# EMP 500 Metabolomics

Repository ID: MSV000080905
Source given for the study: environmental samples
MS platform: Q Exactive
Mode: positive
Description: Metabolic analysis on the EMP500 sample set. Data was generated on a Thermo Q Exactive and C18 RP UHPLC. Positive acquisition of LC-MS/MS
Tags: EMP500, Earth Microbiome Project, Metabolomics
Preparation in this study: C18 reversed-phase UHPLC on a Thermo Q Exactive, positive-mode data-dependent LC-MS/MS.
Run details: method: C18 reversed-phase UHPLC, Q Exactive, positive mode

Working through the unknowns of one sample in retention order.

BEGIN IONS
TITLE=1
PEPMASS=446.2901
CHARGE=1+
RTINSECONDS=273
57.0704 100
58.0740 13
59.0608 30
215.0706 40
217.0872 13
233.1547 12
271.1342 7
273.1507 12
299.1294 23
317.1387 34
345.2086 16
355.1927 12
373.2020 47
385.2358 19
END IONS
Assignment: Ion C26H40NO5+, likely [M+NH4]+ of C26H36O5; structure open.
Peaks: 385.2358 = C24H33O4+ (loss of C2H7NO); 373.2020 = C22H29O5+ (loss of C4H11N); 345.2086 = C24H27NO+•; 317.1387 = C18H21O5+ (loss of C8H19N); 271.1342 = C17H19O3+ (loss of C9H21NO2); 233.1547 = C15H21O2+; 217.0872 = C13H13O3+; 215.0706 = C13H11O3+; 57.0704 = C4H9+

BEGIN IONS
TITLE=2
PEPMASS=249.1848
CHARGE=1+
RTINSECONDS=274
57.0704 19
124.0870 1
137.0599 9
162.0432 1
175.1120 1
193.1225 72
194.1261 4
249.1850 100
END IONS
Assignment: [M+H]+ of C16H24O2, probably 3',5'-Bis(tert-butyl)-4'-hydroxyacetophenone, CC(=O)c1cc(C(C)(C)C)c(O)c(C(C)(C)C)c1.
Candidates for C16H24O2 [M+H]+, with the chance of each: 3',5'-Bis(tert-butyl)-4'-hydroxyacetophenone, CC(=O)c1cc(C(C)(C)C)c(O)c(C(C)(C)C)c1 (0.76); 1-(3,5-ditert-butyl-2-hydroxyphenyl)ethanone, CC(=O)c1cc(C(C)(C)C)cc(C(C)(C)C)c1O (0.03); 7-tert-butyl-2,2,8-trimethyl-3,4-dihydrochromen-6-ol, Cc1c2c(cc(O)c1C(C)(C)C)CCC(C)(C)O2 (0.03); other (0.18)
Peaks: 249.1850 = precursor; 193.1225 = C12H17O2+ (*c1cc(C(C)=O)cc(C(C)(C)C)c1O); 137.0599 = C8H9O2+ (loss of C8H16); 57.0704 = C4H9+ (*C(C)(C)C)

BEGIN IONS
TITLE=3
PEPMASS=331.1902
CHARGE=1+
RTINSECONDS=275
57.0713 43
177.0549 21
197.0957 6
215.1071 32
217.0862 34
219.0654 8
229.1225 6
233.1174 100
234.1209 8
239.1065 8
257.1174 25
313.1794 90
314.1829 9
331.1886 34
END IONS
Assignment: Ion C20H27O4+, likely [M+H]+ of C20H26O4; structure open.
Peaks: 331.1886 = precursor; 313.1794 = C20H25O3+ (loss of H2O); 257.1174 = C16H17O3+ (loss of C4H10O); 233.1174 = C14H17O3+ (loss of C6H10O); 229.1225 = C15H17O2+ (loss of C5H10O2); 219.0654 = C12H11O4+ (loss of C8H16); 217.0862 = C13H13O3+ (loss of C7H14O); 215.1071 = C14H15O2+ (loss of C6H12O2); 197.0957 = C14H13O+ (loss of C6H14O3); 177.0549 = C10H9O3+ (loss of C10H18O)

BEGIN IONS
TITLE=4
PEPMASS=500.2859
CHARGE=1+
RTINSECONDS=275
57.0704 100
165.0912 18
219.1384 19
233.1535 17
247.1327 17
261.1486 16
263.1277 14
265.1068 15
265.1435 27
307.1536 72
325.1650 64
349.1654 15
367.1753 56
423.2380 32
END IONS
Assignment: Best ion formula, uncertain: C25H42NO9+.
Peaks: 423.2380 = C23H35O7+ (loss of C2H7NO2); 367.1753 = C19H27O7+ (loss of C6H15NO2); 325.1650 = C17H25O6+ (loss of C8H17NO3); 307.1536 = C17H23O5+ (loss of C8H19NO4); 265.1435 = C15H21O4+; 265.1068 = C14H17O5+; 263.1277 = C15H19O4+; 261.1486 = C16H21O3+; 247.1327 = C15H19O3+; 233.1535 = C15H21O2+; 219.1384 = C14H19O2+; 165.0912 = C10H13O2+; 57.0704 = C4H9+

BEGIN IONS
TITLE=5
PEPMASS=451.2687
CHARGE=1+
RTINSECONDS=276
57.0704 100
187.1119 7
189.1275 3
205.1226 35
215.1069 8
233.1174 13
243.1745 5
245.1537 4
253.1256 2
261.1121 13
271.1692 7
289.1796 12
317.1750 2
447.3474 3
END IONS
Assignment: Best ion formula, uncertain: C25H39O7+.
Peaks: 289.1796 = C18H25O3+ (loss of C7H14O4); 271.1692 = C18H23O2+ (loss of C7H16O5); 261.1121 = C15H17O4+ (loss of C10H22O3); 243.1745 = C17H23O+; 233.1174 = C14H17O3+; 215.1069 = C14H15O2+; 205.1226 = C13H17O2+; 187.1119 = C13H15O+; 57.0704 = C4H9+

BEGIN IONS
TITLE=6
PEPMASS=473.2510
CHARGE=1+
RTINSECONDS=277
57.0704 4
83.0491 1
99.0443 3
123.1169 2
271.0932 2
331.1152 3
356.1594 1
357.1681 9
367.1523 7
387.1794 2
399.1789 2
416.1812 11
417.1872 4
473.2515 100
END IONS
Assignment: Best ion formula, uncertain: C25H38NaO7+.
Peaks: 473.2515 = precursor; 416.1812 = C21H29NaO7+•; 399.1789 = C21H28NaO6+ (loss of C4H10O); 357.1681 = C19H26NaO5+ (loss of C6H12O2); 356.1594 = C19H25NaO5+•; 331.1152 = C16H20NaO6+ (loss of C9H18O); 271.0932 = C14H16NaO4+; 123.1169 = C9H15+; 99.0443 = C5H7O2+; 83.0491 = C5H7O+; 57.0704 = C4H9+

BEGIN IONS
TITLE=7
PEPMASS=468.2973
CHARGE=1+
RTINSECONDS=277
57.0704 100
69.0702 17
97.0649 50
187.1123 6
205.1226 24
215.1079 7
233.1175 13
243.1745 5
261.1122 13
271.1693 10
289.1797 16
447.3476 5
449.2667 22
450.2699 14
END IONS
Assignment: Ion C25H42NO7+, likely [M+NH4]+ of C25H38O7; structure open.
Peaks: 289.1797 = C18H25O3+ (loss of C7H17NO4); 243.1745 = C17H23O+; 233.1175 = C14H17O3+; 215.1079 = C14H15O2+; 205.1226 = C13H17O2+; 187.1123 = C13H15O+; 97.0649 = C6H9O+; 69.0702 = C5H9+; 57.0704 = C4H9+

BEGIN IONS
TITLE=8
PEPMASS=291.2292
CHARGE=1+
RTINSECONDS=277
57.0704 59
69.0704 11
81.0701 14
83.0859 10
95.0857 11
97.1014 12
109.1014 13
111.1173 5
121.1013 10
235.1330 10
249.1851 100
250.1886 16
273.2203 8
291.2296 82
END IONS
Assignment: Best ion formula, uncertain: C17H32NaO2+. Another ion of the same compound would help confirm this.

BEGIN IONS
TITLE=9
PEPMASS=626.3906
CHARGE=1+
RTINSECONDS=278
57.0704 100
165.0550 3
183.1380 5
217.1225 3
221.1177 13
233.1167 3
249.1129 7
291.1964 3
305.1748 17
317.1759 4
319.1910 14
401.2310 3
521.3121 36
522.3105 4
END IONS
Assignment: Candidate ion formulas, none certain: C33H56NO10+, score 0.70. If right, neutral C33H52O10, [M+NH4]+. If C33H56NO10+: fragments: 521.3121 C29H45O8+, 319.1910 C19H27O4+, 305.1748 C18H25O4+, 249.1129 C14H17O4+, 221.1177 C13H17O3+, 183.1380 C11H19O2+, 57.0704 C4H9+.

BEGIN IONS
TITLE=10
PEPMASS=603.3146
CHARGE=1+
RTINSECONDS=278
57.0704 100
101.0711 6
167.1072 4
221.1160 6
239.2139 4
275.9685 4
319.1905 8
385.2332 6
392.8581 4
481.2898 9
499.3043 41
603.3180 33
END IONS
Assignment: Ion C31H48NaO10+, likely [M+Na]+ of C31H48O10; structure open.
Peaks: 603.3180 = precursor; 319.1905 = C19H27O4+; 221.1160 = C11H18NaO3+; 57.0704 = C4H9+

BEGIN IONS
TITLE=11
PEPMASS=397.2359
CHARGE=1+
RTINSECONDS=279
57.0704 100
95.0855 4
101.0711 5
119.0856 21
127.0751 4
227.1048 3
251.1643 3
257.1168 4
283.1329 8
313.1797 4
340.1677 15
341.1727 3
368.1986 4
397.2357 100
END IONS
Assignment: Ion C23H34NaO4+, likely [M+Na]+ of C23H34O4; structure open. Another ion of the same compound would help confirm this.
Peaks: 397.2357 = precursor; 313.1797 = C20H25O3+ (loss of C3H9NaO); 119.0856 = C9H11+; 57.0704 = C4H9+

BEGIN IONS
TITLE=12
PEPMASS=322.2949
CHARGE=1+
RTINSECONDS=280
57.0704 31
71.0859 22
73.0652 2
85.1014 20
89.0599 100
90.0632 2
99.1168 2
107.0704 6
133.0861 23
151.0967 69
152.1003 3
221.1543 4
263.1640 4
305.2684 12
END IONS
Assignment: [M+NH4]+ of C17H36O4; probably 2-[2-(2-undecoxyethoxy)ethoxy]ethanol, CCCCCCCCCCCOCCOCCOCCO or a near isomer.
Candidates for C17H36O4 [M+NH4]+, with the chance of each: 2-[2-(2-undecoxyethoxy)ethoxy]ethanol, CCCCCCCCCCCOCCOCCOCCO (0.72); other (0.28)
Peaks: 305.2684 = C17H37O4+ (loss of NH3); 151.0967 = C6H15O4+ (loss of C11H25N); 107.0704 = C4H11O3+; 85.1014 = C6H13+; 71.0859 = C5H11+; 57.0704 = C4H9+

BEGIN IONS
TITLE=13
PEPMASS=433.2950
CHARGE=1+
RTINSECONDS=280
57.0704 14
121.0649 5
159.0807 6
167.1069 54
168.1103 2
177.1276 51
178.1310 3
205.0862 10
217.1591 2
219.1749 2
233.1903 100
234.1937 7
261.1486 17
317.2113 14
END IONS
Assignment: Ion C26H41O5+, likely [M+H]+ of C26H40O5; structure open.
Peaks: 317.2113 = C20H29O3+ (loss of C6H12O2); 261.1486 = C16H21O3+ (loss of C10H20O2); 233.1903 = C16H25O+; 205.0862 = C12H13O3+; 177.1276 = C12H17O+; 167.1069 = C10H15O2+; 159.0807 = C11H11O+; 121.0649 = C8H9O+; 57.0704 = C4H9+

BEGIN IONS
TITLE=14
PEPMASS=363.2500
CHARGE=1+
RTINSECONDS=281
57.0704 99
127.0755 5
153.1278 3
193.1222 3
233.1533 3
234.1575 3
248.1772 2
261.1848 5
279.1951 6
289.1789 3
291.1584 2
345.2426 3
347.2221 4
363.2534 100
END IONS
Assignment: By mass alone: 127.0755 C7H11O2+, 57.0704 C4H9+. Candidate ion formulas, none certain: C17H35N2O6+, score 0.23; C20H36NaO4+, score 0.10.

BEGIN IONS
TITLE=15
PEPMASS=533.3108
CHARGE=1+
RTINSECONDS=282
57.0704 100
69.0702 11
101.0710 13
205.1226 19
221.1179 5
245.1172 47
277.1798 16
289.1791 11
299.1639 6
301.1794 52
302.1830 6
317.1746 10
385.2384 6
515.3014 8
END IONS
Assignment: Ion C30H45O8+, likely [M+H]+ of C30H44O8; structure open.
Peaks: 515.3014 = C30H43O7+ (loss of H2O); 385.2384 = C24H33O4+ (loss of C6H12O4); 317.1746 = C19H25O4+; 301.1794 = C19H25O3+; 299.1639 = C19H23O3+; 289.1791 = C18H25O3+; 277.1798 = C17H25O3+; 245.1172 = C15H17O3+; 221.1179 = C13H17O3+; 205.1226 = C13H17O2+; 69.0702 = C5H9+; 57.0704 = C4H9+
